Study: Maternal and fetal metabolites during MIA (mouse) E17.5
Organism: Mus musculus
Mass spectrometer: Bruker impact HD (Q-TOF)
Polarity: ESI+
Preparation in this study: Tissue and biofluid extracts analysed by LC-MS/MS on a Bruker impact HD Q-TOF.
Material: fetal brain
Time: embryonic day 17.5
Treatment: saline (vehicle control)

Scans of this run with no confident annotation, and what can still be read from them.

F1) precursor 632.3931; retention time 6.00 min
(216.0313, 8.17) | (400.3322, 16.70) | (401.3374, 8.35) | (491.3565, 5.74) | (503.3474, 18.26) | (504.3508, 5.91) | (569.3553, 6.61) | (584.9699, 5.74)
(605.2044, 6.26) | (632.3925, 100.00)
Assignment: No annotation.

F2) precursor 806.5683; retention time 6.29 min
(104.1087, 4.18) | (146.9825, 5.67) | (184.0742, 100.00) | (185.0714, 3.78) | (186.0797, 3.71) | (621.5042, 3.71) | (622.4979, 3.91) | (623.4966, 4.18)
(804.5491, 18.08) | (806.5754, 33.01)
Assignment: C46H81NO8P+; most likely C46H80NO8P as [M+H]+. No structure assigned. Class: Glycerophospholipids.
Peaks: 104.1087 = C5H14NO+; 184.0742 = C5H15NO4P+; 806.5754 = C46H81NO8P+ precursor

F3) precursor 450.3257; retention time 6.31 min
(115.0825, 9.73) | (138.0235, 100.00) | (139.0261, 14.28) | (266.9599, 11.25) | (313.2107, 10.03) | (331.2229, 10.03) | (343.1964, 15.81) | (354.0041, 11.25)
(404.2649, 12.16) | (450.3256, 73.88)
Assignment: No confident match or formula.

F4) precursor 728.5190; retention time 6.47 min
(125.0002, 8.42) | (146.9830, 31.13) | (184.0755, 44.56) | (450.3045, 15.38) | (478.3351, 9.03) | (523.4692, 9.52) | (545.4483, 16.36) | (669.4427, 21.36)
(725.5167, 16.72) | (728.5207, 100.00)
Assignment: Ion formula probably C38H76NNaO8P+. Class: Glycerophospholipids. A better scan would help confirm this.
Peaks: 146.9830 = C2H5NaO4P+; 478.3351 = C24H49NO6P+; 728.5207 = C38H76NNaO8P+ precursor

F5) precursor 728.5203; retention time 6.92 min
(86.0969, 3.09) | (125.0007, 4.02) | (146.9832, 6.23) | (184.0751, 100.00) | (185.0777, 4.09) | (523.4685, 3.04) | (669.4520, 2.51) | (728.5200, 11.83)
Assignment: Ion formula probably C38H76NNaO8P+. Class: Glycerophospholipids.
Peaks: 146.9832 = C2H5NaO4P+; 728.5200 = C38H76NNaO8P+ precursor

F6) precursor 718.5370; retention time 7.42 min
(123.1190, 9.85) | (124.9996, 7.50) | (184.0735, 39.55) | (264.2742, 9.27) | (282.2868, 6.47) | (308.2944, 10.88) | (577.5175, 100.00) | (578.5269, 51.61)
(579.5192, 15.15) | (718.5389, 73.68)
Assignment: Ion formula probably C39H77NO8P+. Class: Glycerophospholipids.
Peaks: 184.0735 = C9H12O4+•; 718.5389 = C39H77NO8P+ precursor

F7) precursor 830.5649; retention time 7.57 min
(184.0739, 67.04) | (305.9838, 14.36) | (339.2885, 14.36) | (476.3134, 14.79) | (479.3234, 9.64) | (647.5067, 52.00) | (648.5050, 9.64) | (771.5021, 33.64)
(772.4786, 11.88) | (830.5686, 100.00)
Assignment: Ion formula probably C46H82NNaO8P+. Class: Glycerophospholipids. A better scan would help confirm this.
Peaks: 339.2885 = C19H40NaO3+; 476.3134 = C22H48NNaO6P+; 771.5021 = C43H73NaO8P+ (loss of C3H9N); 830.5686 = C46H82NNaO8P+ precursor

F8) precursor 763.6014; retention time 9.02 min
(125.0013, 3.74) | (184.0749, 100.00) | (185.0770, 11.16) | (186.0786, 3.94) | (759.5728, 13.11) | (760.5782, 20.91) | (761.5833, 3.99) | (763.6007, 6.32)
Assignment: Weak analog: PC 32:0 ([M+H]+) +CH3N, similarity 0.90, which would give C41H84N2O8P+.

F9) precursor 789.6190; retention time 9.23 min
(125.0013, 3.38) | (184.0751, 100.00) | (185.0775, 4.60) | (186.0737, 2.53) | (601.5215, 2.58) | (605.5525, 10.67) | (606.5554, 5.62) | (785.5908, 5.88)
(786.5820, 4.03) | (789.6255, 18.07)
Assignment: Tentatively the lipid PC 36:1 (C44H86NO8P, [M+H]+). The selected precursor is its M+1 isotope peak.

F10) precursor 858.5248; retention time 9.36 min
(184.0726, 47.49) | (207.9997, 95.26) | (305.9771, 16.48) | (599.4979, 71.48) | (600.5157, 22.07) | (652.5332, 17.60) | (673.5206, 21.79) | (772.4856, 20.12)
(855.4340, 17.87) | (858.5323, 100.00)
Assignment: Tentatively the lipid PS 40:6 (C46H78NO10P, [M+Na]+). A better scan would help confirm this.
Peaks: 207.9997 = C3H8NNaO6P+; 305.9771 = C7H8NaO10P+•; 858.5323 = C46H78NNaO10P+ precursor

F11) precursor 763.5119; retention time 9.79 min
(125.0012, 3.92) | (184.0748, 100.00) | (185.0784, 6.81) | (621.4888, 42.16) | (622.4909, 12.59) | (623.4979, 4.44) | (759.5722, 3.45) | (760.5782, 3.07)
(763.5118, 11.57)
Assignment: Ion formula probably C43H73NO8P+. The selected precursor is its M+1 isotope peak.

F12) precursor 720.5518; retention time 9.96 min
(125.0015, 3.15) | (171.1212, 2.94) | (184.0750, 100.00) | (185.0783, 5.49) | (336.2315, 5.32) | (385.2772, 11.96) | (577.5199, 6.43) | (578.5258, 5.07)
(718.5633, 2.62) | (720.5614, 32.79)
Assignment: Probably PC 31:0, C39H78NO8P, as [M+H]+.
Peaks: 184.0750 = C5H15NO4P+; 336.2315 = C16H35NO4P+; 385.2772 = C25H37O3+; 577.5199 = C37H69O4+; 720.5614 = C39H79NO8P+ precursor

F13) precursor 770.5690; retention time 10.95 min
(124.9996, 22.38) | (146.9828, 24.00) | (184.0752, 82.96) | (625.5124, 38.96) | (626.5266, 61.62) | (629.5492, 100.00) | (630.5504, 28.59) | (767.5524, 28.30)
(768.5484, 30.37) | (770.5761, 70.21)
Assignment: Ion formula probably C43H81NO8P+. Class: Glycerophospholipids.
Peaks: 184.0752 = C5H15NO4P+; 770.5761 = C43H81NO8P+ precursor

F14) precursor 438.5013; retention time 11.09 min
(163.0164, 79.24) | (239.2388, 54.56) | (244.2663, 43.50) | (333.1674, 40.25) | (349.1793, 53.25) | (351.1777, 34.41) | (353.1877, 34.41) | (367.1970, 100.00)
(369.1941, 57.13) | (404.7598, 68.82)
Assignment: Not annotated.

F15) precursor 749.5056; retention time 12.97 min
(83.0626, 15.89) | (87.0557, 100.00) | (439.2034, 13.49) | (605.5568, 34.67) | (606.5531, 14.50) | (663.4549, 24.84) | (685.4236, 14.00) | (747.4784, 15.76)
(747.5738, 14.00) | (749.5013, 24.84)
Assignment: By mass alone: 87.0557 C3H7N2O+.

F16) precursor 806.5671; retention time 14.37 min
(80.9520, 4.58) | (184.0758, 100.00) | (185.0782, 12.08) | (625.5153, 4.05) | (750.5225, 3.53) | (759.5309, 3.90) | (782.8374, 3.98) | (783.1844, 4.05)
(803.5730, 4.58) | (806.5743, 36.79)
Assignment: Tentatively the lipid PC 38:6 (C46H80NO8P, [M+H]+). A better scan would help confirm this.
Peaks: 184.0758 = C5H15NO4P+; 806.5743 = C46H81NO8P+ precursor
